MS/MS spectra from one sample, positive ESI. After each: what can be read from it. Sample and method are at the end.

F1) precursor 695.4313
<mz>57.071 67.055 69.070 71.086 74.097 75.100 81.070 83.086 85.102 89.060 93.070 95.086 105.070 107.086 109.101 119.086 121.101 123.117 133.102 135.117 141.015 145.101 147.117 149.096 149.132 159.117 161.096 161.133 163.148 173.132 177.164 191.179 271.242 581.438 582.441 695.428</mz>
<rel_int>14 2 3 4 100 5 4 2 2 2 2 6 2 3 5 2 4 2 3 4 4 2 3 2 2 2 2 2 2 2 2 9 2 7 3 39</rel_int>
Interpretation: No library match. No formula scored well. Low-mass fragments fit 109.101 C8H13+, 95.086 C7H11+, 74.097 C4H12N+. Eluted at 10.9 min.

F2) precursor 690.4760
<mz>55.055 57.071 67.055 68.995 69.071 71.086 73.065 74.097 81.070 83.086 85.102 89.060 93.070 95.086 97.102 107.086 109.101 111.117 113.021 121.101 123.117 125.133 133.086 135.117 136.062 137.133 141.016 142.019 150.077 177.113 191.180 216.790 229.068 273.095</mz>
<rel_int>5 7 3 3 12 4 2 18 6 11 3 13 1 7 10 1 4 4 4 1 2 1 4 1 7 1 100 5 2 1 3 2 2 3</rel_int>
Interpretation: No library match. Candidate ion formulas, none certain: C34H69NNaO11+ (63% of fragment height). Low-mass fragments fit 136.062 C5H6N5+, 97.102 C7H13+, 95.086 C7H11+, 89.060 C4H9O2+, 83.086 C6H11+, 81.070 C6H9+. Eluted at 10.9 min.

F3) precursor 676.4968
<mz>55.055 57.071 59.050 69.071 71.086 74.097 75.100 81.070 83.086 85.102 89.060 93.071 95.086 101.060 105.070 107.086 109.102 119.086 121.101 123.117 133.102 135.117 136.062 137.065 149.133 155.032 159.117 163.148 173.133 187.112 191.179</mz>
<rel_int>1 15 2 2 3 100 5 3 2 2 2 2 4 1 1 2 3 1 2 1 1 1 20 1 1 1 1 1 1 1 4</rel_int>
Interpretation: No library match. No formula scored well. Low-mass fragments fit 136.062 C5H6N5+, 74.097 C4H12N+. Eluted at 10.9 min.

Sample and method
Source given for the study: environmental samples
MS platform: Q Exactive HF
Preparation in this study: Soil extracts analysed by LC-MS/MS on a Q Exactive HF in positive mode.
Sample metadata: material: forest soil; setting: forest; method: positive mode LC-MS/MS, Q Exactive HF
Data set: Tuebingen Forest Soil Meta-Metabolome
Keywords: Soil, Meta-Metabolome
Accession: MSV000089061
